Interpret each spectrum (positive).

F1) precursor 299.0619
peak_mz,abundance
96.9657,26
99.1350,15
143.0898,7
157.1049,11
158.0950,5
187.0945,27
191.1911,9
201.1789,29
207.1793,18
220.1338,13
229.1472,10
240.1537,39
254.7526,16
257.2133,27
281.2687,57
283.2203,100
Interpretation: Tentative composition C12H16N2O3PS+. A better scan would help confirm this. Some main peaks are unassigned, so the spectrum may be mixed. Elutes at 3320 s.

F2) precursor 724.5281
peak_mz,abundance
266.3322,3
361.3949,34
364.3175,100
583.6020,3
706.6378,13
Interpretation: The ion is C41H75NO7P+. A better scan would help confirm this. Elutes at 3328 s.

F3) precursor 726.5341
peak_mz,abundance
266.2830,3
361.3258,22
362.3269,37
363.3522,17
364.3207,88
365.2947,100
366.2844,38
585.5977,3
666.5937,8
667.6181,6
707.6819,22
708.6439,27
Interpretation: Tentative composition C41H75NO7P+. What was isolated is the M+2 isotope of that ion. Elutes at 3333 s.

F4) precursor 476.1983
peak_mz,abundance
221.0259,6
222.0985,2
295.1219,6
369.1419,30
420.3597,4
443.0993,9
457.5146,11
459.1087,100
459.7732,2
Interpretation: Reads as siloxane background ion. A better scan would help confirm this. Confidence 0.93. Elutes at 3336 s.

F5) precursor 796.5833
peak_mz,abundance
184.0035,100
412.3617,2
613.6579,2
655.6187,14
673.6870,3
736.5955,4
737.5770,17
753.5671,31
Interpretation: Tentative composition C45H83NO8P+. A better scan would help confirm this. Confidence 0.70. Elutes at 3337 s.
Annotated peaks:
753.5671 C43H80NO7P+•

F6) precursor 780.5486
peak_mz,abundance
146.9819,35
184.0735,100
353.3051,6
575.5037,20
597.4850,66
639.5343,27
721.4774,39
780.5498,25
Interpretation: Tentative composition C42H80NNaO8P+. Likely class: Glycerophospholipids. Confidence 0.64. Elutes at 3338 s.
Annotated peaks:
146.9819 C2H5NaO4P+
353.3051 C22H41O3+
721.4774 C39H71NaO8P+ (C3H9N lost)
780.5498 C42H80NNaO8P+ precursor

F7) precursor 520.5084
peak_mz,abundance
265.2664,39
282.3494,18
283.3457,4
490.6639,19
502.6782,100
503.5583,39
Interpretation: Tentative composition C34H66NO2+. Some main peaks are unassigned, so the spectrum may be mixed. Elutes at 3341 s.

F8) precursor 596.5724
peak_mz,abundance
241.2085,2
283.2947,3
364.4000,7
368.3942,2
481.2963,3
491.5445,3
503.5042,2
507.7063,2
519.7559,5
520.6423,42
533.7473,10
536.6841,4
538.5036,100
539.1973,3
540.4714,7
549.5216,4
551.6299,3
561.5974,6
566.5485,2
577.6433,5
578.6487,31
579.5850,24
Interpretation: Reads as inorganic or metal-containing ion. Confidence 0.65. Elutes at 3342 s.

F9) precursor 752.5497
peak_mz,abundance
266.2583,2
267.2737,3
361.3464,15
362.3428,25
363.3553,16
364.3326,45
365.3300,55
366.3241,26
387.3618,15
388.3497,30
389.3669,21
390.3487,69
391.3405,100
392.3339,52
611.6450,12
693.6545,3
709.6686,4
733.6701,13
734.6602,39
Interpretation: Tentative composition C43H77NO7P+. What was isolated is the M+2 isotope of that ion. Elutes at 3355 s.

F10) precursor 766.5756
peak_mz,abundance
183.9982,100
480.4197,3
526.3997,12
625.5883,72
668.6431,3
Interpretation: Tentative composition C44H81NO7P+. A better scan would help confirm this. Some main peaks are unassigned, so the spectrum may be mixed. Elutes at 3368 s.

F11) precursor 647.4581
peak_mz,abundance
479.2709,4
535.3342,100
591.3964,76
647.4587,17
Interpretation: [M+H]+ of C42H63O3P; probably Irgafos 168, CC(C)(C)c1ccc(OP(Oc2ccc(C(C)(C)C)cc2C(C)(C)C)Oc2ccc(C(C)(C)C)cc2C(C)(C)C)c(C(C)(C)C)c1 or a near isomer. Likely class: Benzene and substituted derivatives. Confidence 0.72. Elutes at 3368 s.
Annotated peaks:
479.2709 C30H40O3P+ (C12H24 lost)
535.3342 C34H48O3P+ (C8H16 lost)
591.3964 C38H56O3P+ (C4H8 lost)
647.4587 C42H64O3P+ precursor
Chance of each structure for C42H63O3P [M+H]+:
Irgafos 168, CC(C)(C)c1ccc(OP(Oc2ccc(C(C)(C)C)cc2C(C)(C)C)Oc2ccc(C(C)(C)C)cc2C(C)(C)C)c(C(C)(C)C)c1 0.41
something else 0.59

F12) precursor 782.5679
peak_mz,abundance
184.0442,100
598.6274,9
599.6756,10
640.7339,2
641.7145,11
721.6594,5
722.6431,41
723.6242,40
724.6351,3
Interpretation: Tentative composition C44H81NO8P+. A better scan would help confirm this. Elutes at 3371 s.

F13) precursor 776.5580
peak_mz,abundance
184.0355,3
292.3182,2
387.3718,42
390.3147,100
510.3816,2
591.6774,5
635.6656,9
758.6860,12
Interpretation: Tentatively the lipid PE 40:5 (C45H80NO8P, [M+H-H2O]+). Confidence 0.52. Elutes at 3377 s.

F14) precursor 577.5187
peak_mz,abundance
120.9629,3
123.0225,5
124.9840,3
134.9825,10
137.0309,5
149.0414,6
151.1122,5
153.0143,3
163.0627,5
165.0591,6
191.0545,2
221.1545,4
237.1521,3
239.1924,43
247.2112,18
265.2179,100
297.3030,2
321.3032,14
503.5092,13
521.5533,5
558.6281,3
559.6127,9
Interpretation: Tentative composition C37H69O4+. A better scan would help confirm this. Elutes at 3388 s.

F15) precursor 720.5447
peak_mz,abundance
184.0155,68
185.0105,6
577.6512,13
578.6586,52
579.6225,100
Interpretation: Tentative composition C39H77NO8P+. What was isolated is the M+2 isotope of that ion. Elutes at 3391 s.

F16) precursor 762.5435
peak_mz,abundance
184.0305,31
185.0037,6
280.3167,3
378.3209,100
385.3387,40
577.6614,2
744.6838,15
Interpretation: Tentative composition C44H77NO7P+. A better scan would help confirm this. Elutes at 3397 s.

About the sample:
Source: Homo sapiens
Instrument: LTQ Orbitrap Velos
Time: 0 h
Material: primary lung fibroblasts
Treatment: icMERS-CoV infection
Method: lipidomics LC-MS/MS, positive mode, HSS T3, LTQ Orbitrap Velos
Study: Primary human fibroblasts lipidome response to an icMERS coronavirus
